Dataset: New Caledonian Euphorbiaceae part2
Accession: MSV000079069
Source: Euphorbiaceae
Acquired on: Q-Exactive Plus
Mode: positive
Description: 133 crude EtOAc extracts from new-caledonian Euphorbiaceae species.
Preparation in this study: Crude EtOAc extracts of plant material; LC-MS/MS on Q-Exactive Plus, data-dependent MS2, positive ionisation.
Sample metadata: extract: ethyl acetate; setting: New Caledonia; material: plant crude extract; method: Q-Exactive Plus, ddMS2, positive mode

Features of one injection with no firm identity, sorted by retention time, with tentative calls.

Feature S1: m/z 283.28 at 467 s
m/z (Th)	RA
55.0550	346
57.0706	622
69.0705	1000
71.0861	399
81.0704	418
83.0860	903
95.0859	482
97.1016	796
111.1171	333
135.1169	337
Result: By mass alone: 83.0860 C6H11+, 81.0704 C6H9+, 71.0861 C5H11+, 69.0705 C5H9+, 57.0706 C4H9+, 55.0550 C4H7+.

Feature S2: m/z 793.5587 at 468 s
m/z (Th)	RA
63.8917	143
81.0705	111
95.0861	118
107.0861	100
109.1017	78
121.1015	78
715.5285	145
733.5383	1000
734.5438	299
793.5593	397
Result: By mass alone: 109.1017 C8H13+, 107.0861 C8H11+, 95.0861 C7H11+, 81.0705 C6H9+.

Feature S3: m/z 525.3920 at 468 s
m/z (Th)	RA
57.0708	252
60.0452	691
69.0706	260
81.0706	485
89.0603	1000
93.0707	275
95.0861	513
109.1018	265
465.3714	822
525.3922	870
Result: By mass alone: 109.1018 C8H13+, 95.0861 C7H11+, 93.0707 C7H9+, 89.0603 C4H9O2+, 81.0706 C6H9+, 69.0706 C5H9+, 60.0452 C2H6NO+. Commonly read as 89.0603 (polyethylene glycol unit), though other structures fit.

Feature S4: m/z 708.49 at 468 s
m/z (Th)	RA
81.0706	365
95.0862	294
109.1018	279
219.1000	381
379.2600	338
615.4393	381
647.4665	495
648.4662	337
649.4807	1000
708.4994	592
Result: By mass alone: 109.1018 C8H13+, 95.0862 C7H11+, 81.0706 C6H9+.

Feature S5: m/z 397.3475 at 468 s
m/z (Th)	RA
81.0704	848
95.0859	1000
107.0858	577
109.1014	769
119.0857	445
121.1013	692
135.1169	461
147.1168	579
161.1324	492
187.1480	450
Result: By mass alone: 161.1324 C12H17+, 119.0857 C9H11+, 109.1014 C8H13+, 107.0858 C8H11+, 95.0859 C7H11+, 81.0704 C6H9+.

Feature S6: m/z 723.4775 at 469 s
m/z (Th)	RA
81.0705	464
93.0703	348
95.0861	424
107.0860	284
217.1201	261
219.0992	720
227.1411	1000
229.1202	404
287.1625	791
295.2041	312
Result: By mass alone: 107.0860 C8H11+, 95.0861 C7H11+, 93.0703 C7H9+, 81.0705 C6H9+.

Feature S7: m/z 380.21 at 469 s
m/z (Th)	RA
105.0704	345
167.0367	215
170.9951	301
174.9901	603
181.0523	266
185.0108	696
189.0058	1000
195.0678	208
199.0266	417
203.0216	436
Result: Likely metal adduct ion.

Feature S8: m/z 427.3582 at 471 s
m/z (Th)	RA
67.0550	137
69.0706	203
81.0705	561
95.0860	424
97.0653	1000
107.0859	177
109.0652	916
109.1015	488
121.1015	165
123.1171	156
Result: By mass alone: 123.1171 C9H15+, 109.1015 C8H13+, 109.0652 C7H9O+, 107.0859 C8H11+, 97.0653 C6H9O+, 95.0860 C7H11+, 81.0705 C6H9+, 69.0706 C5H9+, 67.0550 C5H7+.

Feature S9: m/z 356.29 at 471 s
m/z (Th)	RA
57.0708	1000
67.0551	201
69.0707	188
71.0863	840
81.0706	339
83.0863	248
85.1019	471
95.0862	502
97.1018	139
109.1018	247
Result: By mass alone: 109.1018 C8H13+, 97.1018 C7H13+, 95.0862 C7H11+, 85.1019 C6H13+, 83.0863 C6H11+, 81.0706 C6H9+, 71.0863 C5H11+, 69.0707 C5H9+, 67.0551 C5H7+.

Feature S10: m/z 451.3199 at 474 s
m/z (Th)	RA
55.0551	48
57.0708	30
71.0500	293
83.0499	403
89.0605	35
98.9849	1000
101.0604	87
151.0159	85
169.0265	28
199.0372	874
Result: By mass alone: 101.0604 C5H9O2+, 83.0499 C5H7O+, 71.0500 C4H7O+.

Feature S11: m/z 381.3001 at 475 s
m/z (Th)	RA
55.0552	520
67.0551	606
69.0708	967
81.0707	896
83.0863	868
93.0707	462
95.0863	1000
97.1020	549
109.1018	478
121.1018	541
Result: By mass alone: 109.1018 C8H13+, 97.1020 C7H13+, 95.0863 C7H11+, 93.0707 C7H9+, 83.0863 C6H11+, 81.0707 C6H9+.

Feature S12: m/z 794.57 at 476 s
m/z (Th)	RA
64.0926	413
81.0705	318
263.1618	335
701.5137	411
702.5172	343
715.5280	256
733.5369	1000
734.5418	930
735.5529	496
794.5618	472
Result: By mass alone: 81.0705 C6H9+.

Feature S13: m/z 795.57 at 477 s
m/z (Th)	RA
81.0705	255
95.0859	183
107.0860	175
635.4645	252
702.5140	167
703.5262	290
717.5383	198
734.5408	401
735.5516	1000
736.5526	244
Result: Ion formula probably C45H81NO8P+. The selected precursor is its M+1 isotope peak.

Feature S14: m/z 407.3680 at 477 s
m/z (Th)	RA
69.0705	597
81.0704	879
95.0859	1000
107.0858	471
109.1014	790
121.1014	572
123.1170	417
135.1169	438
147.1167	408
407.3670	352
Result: By mass alone: 123.1170 C9H15+, 109.1014 C8H13+, 107.0858 C8H11+, 95.0859 C7H11+, 81.0704 C6H9+, 69.0705 C5H9+.

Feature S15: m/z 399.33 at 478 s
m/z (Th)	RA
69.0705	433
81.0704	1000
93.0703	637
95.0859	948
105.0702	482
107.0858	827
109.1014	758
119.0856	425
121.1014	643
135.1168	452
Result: By mass alone: 119.0856 C9H11+, 109.1014 C8H13+, 107.0858 C8H11+, 105.0702 C8H9+, 95.0859 C7H11+, 93.0703 C7H9+, 81.0704 C6H9+, 69.0705 C5H9+.
